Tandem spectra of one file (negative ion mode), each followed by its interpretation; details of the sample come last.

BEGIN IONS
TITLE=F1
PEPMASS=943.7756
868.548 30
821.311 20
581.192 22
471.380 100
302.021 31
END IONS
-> Composition C62H103O6-; not identified further. Another ion of the same compound would help confirm this. Observed at 4.9 min. CE 20.

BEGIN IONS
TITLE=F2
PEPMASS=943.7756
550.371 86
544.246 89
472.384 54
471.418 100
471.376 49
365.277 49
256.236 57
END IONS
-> Composition C62H103O6-; not identified further. Another ion of the same compound would help confirm this. Some main peaks are unassigned, so the spectrum may be mixed. Observed at 4.9 min. CE 20.

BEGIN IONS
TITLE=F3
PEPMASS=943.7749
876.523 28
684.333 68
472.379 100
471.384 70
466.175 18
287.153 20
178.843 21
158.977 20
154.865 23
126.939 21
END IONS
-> Composition C62H103O6-; not identified further. Another ion of the same compound would help confirm this. Some main peaks are unassigned, so the spectrum may be mixed. Observed at 4.9 min. CE 20.

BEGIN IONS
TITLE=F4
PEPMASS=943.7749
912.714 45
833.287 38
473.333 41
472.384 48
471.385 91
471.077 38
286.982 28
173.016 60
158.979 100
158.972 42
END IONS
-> Composition C62H103O6-; not identified further. Another ion of the same compound would help confirm this. Some main peaks are unassigned, so the spectrum may be mixed. Observed at 4.9 min. CE 20.

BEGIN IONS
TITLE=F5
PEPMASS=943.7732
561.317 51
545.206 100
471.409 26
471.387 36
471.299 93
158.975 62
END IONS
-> Composition C62H103O6-; not identified further. Another ion of the same compound would help confirm this. Some main peaks are unassigned, so the spectrum may be mixed. Observed at 4.9 min. CE 20.

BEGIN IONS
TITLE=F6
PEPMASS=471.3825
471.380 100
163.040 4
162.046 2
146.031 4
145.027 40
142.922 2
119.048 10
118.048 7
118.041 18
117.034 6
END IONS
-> Composition C31H51O3-; not identified further. This scan alone may not settle the call. Observed at 5.0 min. CE 20.

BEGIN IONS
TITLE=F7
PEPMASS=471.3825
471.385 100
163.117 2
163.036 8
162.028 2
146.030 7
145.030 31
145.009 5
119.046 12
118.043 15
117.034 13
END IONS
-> Composition C31H51O3-; not identified further. Likely class: Cinnamic acids and derivatives. This scan alone may not settle the call. Confidence 0.94. Observed at 5.0 min. CE 20.
Annotated peaks: m/z 117.034 C8H5O- | m/z 145.030 C9H5O2- | m/z 471.385 precursor

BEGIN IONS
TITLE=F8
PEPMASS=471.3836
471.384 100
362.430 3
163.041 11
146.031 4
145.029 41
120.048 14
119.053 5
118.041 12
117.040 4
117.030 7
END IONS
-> Composition C31H51O3-; not identified further. Likely class: Cinnamic acids and derivatives. This scan alone may not settle the call. Confidence 0.94. Observed at 5.0 min. CE 20.
Annotated peaks: m/z 145.029 C9H5O2- | m/z 163.041 C9H7O3- | m/z 471.384 precursor

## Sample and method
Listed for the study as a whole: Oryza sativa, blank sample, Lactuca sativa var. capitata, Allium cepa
Mass spectrometer: Waters Xevo G2 Q-Tof
Sample: organism: Fragaria x ananassa; tissue: calyx
Dataset: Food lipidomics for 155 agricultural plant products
